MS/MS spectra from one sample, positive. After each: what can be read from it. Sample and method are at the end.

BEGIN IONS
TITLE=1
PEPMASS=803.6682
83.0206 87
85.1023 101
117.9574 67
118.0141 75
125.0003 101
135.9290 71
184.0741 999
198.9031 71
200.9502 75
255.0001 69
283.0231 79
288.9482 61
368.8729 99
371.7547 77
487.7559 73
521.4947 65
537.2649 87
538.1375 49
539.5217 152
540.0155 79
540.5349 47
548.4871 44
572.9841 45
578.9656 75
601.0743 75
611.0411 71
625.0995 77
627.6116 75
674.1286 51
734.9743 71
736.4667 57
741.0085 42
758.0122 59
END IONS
A weak lead: SM 40:1;O3, C45H91N2O7P, [M+H]+. This scan alone may not settle the call. Confidence 0.69. Retention 6.3 min.
Peak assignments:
540.5349 = C34H70NO3+
184.0741 = C5H15NO4P+
125.0003 = C2H6O4P+
118.0141 = C3H4NO4+

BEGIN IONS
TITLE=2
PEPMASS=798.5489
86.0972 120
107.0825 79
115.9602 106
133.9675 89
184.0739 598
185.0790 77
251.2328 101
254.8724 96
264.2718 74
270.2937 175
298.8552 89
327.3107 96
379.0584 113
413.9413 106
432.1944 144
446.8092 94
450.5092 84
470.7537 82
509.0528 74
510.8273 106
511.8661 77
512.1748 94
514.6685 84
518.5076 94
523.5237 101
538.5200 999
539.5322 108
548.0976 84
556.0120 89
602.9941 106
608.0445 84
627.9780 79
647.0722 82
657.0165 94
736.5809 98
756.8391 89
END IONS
Tentative composition C40H81NO12P+. Class: Sphingolipids. Confidence 0.63. Retention 6.3 min.
Peak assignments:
538.5200 = C34H68NO3+
523.5237 = C38H67+
184.0739 = C5H15NO4P+
86.0972 = C5H12N+

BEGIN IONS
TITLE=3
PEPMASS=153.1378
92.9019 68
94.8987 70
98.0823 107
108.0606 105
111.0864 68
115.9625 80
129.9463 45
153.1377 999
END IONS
Ion formula C9H17N2+; adduct and structure open. This scan alone may not settle the call. Retention 6.2 min.

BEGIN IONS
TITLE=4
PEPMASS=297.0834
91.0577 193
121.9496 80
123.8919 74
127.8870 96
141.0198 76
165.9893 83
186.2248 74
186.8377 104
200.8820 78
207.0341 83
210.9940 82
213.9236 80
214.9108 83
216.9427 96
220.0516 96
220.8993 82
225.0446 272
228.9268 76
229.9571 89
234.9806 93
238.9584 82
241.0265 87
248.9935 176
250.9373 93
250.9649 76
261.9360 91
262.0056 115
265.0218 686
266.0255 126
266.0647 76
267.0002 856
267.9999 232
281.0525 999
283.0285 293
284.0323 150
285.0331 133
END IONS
Likely siloxane background ion. This scan alone may not settle the call. Confidence 0.93. Retention 6.0 min.

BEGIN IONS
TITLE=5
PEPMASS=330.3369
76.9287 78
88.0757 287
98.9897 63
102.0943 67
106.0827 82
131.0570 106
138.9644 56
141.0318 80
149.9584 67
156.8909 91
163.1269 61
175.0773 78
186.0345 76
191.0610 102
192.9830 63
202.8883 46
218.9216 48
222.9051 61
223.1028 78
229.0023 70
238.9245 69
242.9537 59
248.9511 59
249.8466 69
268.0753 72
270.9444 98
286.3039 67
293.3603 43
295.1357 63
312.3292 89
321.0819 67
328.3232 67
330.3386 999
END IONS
Ion formula C20H44NO2+; adduct and structure open. Retention 5.8 min.

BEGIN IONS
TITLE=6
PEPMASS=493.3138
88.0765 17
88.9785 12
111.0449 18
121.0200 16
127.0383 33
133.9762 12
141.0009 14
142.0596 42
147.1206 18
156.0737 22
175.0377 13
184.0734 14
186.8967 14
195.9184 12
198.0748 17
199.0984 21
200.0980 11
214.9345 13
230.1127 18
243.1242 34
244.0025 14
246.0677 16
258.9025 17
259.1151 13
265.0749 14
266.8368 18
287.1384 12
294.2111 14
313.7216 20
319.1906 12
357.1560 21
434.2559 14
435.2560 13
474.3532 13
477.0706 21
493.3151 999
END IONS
Low-mass fragments fit 111.0449 C6H7O2+, 88.0765 C4H10NO+. Retention 6.4 min.

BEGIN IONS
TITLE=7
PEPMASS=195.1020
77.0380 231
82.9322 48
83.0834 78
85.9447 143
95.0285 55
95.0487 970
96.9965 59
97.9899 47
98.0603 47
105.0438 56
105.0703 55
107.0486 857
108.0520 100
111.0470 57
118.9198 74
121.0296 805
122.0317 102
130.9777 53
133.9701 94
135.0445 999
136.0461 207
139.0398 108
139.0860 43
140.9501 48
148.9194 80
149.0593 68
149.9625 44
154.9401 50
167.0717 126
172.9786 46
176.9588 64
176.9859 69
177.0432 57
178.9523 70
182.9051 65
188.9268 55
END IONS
Ion C11H15O3+, likely [M+H]+ of C11H14O3; structure open. This scan alone may not settle the call. Confidence 0.75. Retention 5.5 min.
Peak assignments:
149.0593 = C9H9O2+
139.0398 = C7H7O3+
135.0445 = C8H7O2+
107.0486 = C7H7O+
105.0703 = C8H9+
95.0487 = C6H7O+
77.0380 = C6H5+

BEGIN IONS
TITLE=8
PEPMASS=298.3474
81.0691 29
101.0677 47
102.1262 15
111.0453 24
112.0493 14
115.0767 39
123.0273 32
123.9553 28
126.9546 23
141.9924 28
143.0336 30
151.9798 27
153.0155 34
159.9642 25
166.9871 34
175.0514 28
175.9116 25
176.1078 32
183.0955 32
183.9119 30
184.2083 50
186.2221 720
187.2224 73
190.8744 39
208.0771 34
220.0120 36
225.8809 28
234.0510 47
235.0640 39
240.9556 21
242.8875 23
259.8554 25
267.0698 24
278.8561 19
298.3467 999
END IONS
Tentative composition C20H44N+. Class: Organonitrogen compounds. Confidence 0.84. Retention 5.8 min.
Peak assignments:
298.3467 = precursor
186.2221 = C12H28N+

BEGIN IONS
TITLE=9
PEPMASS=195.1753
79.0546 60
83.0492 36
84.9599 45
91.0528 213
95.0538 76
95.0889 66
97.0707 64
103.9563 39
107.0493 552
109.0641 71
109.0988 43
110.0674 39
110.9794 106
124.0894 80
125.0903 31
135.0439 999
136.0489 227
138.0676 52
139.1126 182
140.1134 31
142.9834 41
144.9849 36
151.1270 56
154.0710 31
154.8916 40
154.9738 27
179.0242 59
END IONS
Ion C13H23O+, likely [M+H]+ of C13H22O; structure open. Some main peaks are unassigned, so the spectrum may be mixed. Retention 6.2 min.

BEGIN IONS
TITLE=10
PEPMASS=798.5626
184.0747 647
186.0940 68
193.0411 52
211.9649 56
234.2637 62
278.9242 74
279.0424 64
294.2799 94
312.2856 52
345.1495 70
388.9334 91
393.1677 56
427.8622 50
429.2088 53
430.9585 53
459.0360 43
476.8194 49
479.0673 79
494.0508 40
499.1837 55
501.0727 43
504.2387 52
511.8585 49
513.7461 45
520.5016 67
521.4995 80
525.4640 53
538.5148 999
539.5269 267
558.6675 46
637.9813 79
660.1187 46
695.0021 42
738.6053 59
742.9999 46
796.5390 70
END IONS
Tentative composition C44H81NO9P+. Retention 6.4 min.

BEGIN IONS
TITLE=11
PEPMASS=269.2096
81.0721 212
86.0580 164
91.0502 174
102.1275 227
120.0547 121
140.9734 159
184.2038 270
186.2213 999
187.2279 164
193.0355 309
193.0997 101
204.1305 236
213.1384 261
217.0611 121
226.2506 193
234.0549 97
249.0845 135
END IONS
Low-mass fragments fit 102.1275 C6H16N+. Retention 6.3 min.

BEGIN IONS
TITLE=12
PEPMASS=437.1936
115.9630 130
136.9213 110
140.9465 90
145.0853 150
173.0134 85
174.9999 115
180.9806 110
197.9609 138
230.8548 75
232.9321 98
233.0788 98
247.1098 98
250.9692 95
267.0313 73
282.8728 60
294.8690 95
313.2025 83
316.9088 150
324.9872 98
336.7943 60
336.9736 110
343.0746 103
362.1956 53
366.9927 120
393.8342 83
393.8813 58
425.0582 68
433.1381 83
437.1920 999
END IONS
Tentative composition C24H30NaO6+. This scan alone may not settle the call. Retention 5.5 min.

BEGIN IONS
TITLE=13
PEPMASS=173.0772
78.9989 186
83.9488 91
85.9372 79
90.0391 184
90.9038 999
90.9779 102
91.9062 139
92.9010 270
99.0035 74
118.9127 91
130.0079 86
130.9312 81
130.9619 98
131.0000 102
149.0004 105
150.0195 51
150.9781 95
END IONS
Likely inorganic or metal-containing ion. This scan alone may not settle the call. Confidence 0.75. Retention 5.6 min.

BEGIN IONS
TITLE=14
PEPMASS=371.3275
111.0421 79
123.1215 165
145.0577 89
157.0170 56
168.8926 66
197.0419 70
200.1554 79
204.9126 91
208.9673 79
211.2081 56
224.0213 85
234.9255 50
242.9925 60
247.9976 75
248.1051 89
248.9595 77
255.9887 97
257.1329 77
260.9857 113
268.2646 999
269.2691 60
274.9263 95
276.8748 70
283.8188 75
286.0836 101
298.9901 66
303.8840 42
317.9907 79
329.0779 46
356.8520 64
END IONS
Tentative composition C21H43N2O3+. Confidence 0.60. Retention 5.4 min.
Peak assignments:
268.2646 = C17H34NO+

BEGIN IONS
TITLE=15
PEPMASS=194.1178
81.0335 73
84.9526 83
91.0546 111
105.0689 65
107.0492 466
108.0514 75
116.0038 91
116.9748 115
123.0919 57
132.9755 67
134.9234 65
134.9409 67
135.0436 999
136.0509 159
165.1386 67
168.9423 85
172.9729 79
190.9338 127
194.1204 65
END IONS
Ion formula C11H16NO2+; adduct and structure open. This scan alone may not settle the call. Confidence 0.98. Retention 6.1 min.
Chance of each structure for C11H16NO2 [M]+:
0.24 (4-carboxyphenyl)methyl-trimethylazanium, C[N+](C)(C)Cc1ccc(C(=O)O)cc1
0.76 other
Peak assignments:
136.0509 = C8H8O2+•
135.0436 = C8H7O2+
107.0492 = C7H7O+
105.0689 = C8H9+
91.0546 = C7H7+
81.0335 = C5H5O+

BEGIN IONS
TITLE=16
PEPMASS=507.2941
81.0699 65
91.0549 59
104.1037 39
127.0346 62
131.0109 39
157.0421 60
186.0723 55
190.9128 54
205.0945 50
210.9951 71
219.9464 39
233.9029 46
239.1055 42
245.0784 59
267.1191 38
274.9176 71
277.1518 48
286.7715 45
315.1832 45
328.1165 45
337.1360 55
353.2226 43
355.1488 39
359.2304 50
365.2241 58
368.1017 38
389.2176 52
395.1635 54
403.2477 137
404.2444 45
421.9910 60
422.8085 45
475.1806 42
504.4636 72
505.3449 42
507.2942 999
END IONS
Tentative composition C26H44NaO8+. This scan alone may not settle the call. Retention 6.5 min.

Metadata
MS platform: maXis
Run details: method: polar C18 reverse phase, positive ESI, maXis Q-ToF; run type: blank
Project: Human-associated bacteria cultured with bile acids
